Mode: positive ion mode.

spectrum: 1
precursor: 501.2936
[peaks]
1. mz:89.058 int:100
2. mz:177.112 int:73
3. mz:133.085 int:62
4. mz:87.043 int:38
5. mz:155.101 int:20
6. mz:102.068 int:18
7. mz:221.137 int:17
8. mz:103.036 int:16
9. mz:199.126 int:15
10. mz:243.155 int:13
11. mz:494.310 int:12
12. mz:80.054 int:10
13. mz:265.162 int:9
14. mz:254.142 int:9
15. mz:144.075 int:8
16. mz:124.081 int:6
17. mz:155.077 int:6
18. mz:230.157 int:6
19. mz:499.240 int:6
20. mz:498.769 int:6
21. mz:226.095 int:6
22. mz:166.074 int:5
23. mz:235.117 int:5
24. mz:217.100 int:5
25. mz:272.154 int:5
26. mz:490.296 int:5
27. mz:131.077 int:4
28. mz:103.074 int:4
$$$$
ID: Best ion formula, uncertain: C22H45O12+. A better scan would help confirm this. Retention 208 s.

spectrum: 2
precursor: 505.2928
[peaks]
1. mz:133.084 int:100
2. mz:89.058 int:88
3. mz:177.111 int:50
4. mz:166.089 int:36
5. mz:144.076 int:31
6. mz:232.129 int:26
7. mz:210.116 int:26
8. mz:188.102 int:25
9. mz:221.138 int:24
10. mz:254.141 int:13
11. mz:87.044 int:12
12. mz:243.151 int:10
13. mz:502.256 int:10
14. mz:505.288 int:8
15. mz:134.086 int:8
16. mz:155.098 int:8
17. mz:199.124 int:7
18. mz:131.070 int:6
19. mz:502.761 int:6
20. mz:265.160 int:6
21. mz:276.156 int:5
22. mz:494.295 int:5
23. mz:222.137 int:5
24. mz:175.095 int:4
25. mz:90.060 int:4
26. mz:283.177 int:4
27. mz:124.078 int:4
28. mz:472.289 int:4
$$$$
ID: Fragments with one fitting formula: 144.076 C5H10N3O2+, 87.044 C4H7O2+. Formula: undetermined. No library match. Retention 206 s.

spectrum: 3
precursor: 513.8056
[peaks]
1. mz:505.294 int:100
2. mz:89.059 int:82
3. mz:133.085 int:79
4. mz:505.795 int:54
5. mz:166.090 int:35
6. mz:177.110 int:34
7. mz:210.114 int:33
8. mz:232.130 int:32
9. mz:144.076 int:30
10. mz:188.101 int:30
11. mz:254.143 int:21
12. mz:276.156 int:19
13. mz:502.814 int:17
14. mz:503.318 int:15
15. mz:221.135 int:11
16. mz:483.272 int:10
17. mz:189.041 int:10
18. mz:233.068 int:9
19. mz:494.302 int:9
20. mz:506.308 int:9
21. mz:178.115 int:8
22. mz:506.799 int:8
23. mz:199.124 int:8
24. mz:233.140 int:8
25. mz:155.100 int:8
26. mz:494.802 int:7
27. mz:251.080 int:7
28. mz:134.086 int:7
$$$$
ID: Fragments with one fitting formula: 144.076 C5H10N3O2+, 89.059 C4H9O2+. Commonly read as 89.059 (polyethylene glycol unit), though other structures fit. Formula: undetermined. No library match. Retention 207 s.

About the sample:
Organism: Homo sapiens
Mass spectrometer: maXis
Study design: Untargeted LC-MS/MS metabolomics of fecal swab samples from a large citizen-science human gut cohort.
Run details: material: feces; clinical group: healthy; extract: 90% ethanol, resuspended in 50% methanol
Study: AmericanGut3K dataset
Repository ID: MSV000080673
